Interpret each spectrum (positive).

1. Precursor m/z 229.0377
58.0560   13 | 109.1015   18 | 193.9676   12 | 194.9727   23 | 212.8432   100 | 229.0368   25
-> The ion is C10H10KN2O2+. This ion alone may not settle the call. Much of the strong signal is not assigned to this ion. RT = 91 s Collision energy 30.

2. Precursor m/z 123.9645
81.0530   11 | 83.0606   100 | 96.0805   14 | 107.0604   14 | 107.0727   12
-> Not annotated. RT = 92 s Collision energy 30.

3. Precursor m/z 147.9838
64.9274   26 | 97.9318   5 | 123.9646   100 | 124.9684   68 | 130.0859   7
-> Likely inorganic or metal-containing ion. (p = 0.80). RT = 92 s Collision energy 30.

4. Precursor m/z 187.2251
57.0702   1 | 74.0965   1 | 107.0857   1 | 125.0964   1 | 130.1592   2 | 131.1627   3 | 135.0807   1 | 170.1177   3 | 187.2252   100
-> The ion is C12H28N+. What was isolated is the M+1 isotope of that ion. RT = 92 s Collision energy 30.

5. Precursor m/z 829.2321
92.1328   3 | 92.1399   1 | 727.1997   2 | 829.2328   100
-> The ion is C38H46KO18+. This ion alone may not settle the call. RT = 93 s Collision energy 30.

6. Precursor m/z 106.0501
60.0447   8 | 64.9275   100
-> The ion is C3H8NO3+. Much of the strong signal is not assigned to this ion. The spectrum may be mixed. RT = 94 s Collision energy 30.

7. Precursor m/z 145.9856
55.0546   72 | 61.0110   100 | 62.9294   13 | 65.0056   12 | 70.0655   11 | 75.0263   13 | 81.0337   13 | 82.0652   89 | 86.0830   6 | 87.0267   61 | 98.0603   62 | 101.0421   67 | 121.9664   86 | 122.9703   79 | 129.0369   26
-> No confident match or formula. The spectrum may be mixed. RT = 94 s Collision energy 30.

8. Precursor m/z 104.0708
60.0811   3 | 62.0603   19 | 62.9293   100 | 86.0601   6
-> The ion is C4H10NO2+. Much of the strong signal is not assigned to this ion. The spectrum may be mixed. RT = 95 s Collision energy 30.

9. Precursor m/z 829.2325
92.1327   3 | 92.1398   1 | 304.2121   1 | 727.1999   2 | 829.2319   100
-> The ion is C38H46KO18+. This ion alone may not settle the call. RT = 96 s Collision energy 30.

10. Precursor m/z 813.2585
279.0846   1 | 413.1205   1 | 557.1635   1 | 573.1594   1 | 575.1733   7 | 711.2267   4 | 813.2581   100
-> Ion C38H46NaO18+, likely [M+Na]+ of C38H46O18; structure open. This ion alone may not settle the call. (p = 0.89). RT = 96 s Collision energy 30.
Peak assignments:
  279.0846 C12H16NaO6+
  413.1205 C20H22NaO8+
  557.1635 C26H30NaO12+
  575.1733 C26H32NaO13+
  711.2267 C34H40NaO15+ (loss of C4H6O3)
  813.2581 C38H46NaO18+ (precursor)

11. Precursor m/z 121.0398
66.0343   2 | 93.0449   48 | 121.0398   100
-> The ion is C6H5N2O+. (p = 1.00). RT = 96 s Collision energy 30.
Chance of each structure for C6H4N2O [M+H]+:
  2-formylpyrrole-1-carbonitrile, N#Cn1cccc1C=O 0.04
  pyrrolo[1,2-a]imidazol-5-one, O=C1C=Cc2nccn21 0.04
  5-formyl-1H-pyrrole-2-carbonitrile, N#Cc1ccc(C=O)[nH]1 0.04
  not listed 0.88
Peak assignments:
  66.0343 C4H4N+ (loss of C2HNO)
  93.0449 C5H5N2+ (loss of CO)
  121.0398 C6H5N2O+ (precursor)

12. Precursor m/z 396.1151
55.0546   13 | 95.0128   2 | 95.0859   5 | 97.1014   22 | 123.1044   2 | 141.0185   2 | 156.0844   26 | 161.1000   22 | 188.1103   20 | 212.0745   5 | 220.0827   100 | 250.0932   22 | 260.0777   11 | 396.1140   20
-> Mass differences fit C6H8O6 to 220.0827. Low-mass fragments fit 97.1014 C7H13+, 55.0546 C4H7+. Ranked ion formulas (unconfirmed): C15H26NO7S2+ 0.11. RT = 97 s Collision energy 30.

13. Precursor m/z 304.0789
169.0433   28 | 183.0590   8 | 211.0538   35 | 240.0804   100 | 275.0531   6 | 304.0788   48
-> Ranked ion formulas (unconfirmed): C11H18N3O3S2+ 0.71. If right, neutral C11H17N3O3S2, [M+H]+. Under C11H18N3O3S2+: assigned ions: 275.0531 C10H15N2O3S2+, 240.0804 C10H14N3O2S+, 211.0538 C9H11N2O2S+, 183.0590 C8H11N2OS+, 169.0433 C7H9N2OS+. RT = 99 s Collision energy 30.

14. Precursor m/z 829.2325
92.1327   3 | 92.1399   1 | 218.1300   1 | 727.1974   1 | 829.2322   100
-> The ion is C38H46KO18+. This ion alone may not settle the call. RT = 100 s Collision energy 30.

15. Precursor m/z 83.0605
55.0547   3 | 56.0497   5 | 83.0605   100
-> Ion C4H7N2+, likely [M+H]+ of C4H6N2; structure open. (p = 0.93). RT = 102 s Collision energy 30.
Chance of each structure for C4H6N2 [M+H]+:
  Fomepizole, Cc1cn[nH]c1 0.09
  4-methylimidazole, Cc1cnc[nH]1 0.05
  N-methylpyrazole, Cn1cccn1 0.04
  5-methyl-1H-pyrazole, Cc1ccn[nH]1 0.03
  1-Methylimidazole, Cn1ccnc1 0.03
  not listed 0.76
Peak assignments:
  56.0497 C3H6N+ (loss of HCN)
  83.0605 C4H7N2+ (precursor)

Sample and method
Organism: Arabidopsis thaliana
Instrument: Thermo Q Exactive HF hybrid Orbitrap
Method: HILIC amide, positive mode
Material: plant tissue
Data set: Arabidopsis Nit1 knockout metabolomics
